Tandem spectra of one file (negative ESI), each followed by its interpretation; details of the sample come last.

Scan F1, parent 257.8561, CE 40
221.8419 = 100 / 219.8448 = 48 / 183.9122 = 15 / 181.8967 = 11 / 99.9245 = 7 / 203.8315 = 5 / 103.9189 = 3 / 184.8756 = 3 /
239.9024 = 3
Reads as inorganic or metal-containing ion. The spectrum may be mixed. Retention 1.3 min.

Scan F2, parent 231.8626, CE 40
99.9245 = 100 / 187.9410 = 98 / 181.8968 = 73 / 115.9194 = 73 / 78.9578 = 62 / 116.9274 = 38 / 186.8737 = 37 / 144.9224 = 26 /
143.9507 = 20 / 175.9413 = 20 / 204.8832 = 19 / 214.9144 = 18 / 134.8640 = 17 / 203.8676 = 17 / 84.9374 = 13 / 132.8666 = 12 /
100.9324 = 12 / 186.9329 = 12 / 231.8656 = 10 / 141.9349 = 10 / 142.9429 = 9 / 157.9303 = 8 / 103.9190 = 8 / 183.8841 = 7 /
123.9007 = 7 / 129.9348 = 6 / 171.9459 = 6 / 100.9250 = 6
Reads as inorganic or metal-containing ion. The spectrum may be mixed. Retention 1.3 min.

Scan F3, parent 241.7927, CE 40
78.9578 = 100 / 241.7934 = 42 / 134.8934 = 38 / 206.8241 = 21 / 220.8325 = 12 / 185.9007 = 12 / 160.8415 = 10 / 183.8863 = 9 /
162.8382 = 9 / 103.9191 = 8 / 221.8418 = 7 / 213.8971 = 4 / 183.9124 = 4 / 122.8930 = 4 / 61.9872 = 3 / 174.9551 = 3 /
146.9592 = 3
Reads as inorganic or metal-containing ion. The spectrum may be mixed. Retention 1.3 min.

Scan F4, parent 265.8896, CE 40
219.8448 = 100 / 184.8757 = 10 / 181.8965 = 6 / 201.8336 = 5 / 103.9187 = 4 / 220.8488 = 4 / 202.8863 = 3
Reads as inorganic or metal-containing ion. The spectrum may be mixed. Retention 1.3 min.

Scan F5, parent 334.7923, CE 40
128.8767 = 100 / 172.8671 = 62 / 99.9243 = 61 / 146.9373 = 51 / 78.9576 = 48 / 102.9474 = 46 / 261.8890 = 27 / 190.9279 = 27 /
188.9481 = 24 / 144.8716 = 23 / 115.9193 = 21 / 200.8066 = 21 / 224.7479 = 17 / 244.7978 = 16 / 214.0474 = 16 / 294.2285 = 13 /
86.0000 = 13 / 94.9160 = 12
Reads as inorganic or metal-containing ion. The spectrum may be mixed. Retention 1.3 min.

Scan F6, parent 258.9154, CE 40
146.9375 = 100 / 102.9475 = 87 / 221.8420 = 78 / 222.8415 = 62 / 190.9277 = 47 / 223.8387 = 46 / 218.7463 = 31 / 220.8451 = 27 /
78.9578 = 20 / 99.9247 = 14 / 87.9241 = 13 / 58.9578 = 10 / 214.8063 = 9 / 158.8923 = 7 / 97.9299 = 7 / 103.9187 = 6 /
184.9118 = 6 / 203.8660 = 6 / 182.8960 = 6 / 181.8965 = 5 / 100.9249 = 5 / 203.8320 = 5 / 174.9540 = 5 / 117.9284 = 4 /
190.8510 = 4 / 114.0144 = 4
Reads as inorganic or metal-containing ion. Retention 1.3 min.

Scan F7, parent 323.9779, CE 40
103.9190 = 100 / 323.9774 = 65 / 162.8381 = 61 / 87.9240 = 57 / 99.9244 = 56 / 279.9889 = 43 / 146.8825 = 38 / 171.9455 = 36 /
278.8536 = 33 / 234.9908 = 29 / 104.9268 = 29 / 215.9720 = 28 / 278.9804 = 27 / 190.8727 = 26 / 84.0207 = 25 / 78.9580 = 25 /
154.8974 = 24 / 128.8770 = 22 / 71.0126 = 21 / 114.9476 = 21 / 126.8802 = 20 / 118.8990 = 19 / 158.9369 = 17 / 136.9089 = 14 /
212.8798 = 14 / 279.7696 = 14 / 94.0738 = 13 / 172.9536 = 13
Reads as inorganic or metal-containing ion. Retention 1.3 min.

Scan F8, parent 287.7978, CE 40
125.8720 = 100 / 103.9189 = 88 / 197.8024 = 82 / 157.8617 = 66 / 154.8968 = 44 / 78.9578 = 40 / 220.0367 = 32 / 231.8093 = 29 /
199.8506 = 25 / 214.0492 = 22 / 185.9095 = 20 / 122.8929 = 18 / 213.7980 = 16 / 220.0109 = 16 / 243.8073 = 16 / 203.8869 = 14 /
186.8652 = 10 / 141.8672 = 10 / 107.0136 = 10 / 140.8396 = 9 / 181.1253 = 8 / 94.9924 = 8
Reads as inorganic or metal-containing ion. Retention 1.3 min.

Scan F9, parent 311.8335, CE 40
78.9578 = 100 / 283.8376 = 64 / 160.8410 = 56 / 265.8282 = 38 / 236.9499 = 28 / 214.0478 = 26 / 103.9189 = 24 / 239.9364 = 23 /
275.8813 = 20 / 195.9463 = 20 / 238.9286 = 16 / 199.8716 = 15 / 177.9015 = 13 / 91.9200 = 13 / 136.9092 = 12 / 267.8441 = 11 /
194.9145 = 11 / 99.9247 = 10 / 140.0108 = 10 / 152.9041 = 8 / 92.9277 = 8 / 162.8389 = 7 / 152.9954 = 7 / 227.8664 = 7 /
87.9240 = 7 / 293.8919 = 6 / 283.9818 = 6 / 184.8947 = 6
Reads as inorganic or metal-containing ion. The spectrum may be mixed. Retention 1.3 min.

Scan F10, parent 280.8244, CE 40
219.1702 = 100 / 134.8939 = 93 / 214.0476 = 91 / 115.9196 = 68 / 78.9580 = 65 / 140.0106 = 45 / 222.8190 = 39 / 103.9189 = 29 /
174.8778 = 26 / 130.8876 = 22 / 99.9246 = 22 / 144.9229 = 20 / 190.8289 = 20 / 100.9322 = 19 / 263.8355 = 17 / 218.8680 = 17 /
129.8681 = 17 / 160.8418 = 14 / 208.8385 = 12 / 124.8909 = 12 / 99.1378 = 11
Reads as inorganic or metal-containing ion. Retention 1.3 min.

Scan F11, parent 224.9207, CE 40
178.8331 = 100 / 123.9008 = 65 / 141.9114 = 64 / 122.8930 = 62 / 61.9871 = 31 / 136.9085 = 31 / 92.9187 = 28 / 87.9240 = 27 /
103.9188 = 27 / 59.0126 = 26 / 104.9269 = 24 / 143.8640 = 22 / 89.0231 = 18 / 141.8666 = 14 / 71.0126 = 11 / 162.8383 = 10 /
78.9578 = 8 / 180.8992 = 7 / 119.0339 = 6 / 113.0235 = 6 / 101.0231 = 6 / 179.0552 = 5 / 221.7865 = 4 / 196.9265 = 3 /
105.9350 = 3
Reads as inorganic or metal-containing ion. The spectrum may be mixed. Retention 1.3 min.

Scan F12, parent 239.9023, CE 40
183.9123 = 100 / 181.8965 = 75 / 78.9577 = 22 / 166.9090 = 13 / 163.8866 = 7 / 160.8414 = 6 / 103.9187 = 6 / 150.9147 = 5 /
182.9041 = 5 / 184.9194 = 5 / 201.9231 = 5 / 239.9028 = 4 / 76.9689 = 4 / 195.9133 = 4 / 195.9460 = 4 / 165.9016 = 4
Reads as inorganic or metal-containing ion. Retention 1.3 min.

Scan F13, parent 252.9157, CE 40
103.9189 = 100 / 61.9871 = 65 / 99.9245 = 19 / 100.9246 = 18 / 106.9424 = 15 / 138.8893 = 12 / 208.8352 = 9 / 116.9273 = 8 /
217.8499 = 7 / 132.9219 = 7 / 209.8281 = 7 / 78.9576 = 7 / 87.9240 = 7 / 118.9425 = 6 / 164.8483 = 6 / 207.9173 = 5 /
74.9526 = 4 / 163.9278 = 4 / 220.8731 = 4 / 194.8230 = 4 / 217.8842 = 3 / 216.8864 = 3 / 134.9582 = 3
Reads as inorganic or metal-containing ion. Retention 1.3 min.

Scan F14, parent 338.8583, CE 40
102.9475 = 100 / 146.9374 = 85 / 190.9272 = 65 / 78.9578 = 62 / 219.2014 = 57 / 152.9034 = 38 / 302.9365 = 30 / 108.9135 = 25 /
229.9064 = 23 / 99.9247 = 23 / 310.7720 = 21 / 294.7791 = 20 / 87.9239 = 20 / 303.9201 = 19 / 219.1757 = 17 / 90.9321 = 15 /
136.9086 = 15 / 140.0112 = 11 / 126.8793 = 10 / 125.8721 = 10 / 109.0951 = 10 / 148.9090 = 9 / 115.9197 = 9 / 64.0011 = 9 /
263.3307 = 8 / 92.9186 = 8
Reads as inorganic or metal-containing ion. Retention 1.3 min.

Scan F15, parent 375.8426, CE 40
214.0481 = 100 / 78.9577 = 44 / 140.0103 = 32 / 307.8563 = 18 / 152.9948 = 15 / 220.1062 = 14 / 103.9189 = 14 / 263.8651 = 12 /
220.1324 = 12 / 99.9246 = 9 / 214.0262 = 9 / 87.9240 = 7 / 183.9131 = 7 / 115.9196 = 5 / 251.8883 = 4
Reads as inorganic or metal-containing ion. The spectrum may be mixed. Retention 1.3 min.

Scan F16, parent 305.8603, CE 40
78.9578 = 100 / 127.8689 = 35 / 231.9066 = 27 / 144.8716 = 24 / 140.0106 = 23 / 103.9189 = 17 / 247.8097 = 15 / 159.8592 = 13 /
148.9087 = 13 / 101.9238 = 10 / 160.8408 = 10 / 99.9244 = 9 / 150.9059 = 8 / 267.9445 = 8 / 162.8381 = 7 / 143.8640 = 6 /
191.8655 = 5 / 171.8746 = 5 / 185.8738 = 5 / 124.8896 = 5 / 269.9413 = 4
Reads as inorganic or metal-containing ion. The spectrum may be mixed. Retention 1.3 min.

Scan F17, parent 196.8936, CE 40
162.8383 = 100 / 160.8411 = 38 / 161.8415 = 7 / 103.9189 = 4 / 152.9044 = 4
Reads as inorganic or metal-containing ion. The spectrum may be mixed. Retention 1.3 min.

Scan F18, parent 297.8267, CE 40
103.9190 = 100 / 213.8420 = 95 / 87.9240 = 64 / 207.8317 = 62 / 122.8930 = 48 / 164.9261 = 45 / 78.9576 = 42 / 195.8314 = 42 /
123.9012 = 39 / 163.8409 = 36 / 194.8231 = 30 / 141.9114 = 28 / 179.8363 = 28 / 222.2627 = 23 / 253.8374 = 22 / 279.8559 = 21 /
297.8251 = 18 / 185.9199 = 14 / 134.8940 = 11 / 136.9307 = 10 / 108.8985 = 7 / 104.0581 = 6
Reads as inorganic or metal-containing ion. Retention 1.3 min.

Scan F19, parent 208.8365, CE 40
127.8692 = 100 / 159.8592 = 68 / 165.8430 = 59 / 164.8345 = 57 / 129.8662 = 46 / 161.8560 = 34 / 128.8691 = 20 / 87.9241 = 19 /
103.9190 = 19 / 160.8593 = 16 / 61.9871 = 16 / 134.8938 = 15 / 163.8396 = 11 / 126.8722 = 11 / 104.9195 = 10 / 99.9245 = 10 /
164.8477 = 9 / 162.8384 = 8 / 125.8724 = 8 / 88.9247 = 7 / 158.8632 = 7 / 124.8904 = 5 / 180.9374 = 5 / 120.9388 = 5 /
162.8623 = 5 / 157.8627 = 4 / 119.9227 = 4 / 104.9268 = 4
Reads as inorganic or metal-containing ion. The spectrum may be mixed. Retention 1.3 min.

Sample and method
Organism: Edwardsiella tarda
Instrument: Agilent 6470A
Time: 5 h
Medium: M9 minimal medium
Material: Bacterial cells
Treatment: control (no arginine)
Strain: ATCC 15947
Run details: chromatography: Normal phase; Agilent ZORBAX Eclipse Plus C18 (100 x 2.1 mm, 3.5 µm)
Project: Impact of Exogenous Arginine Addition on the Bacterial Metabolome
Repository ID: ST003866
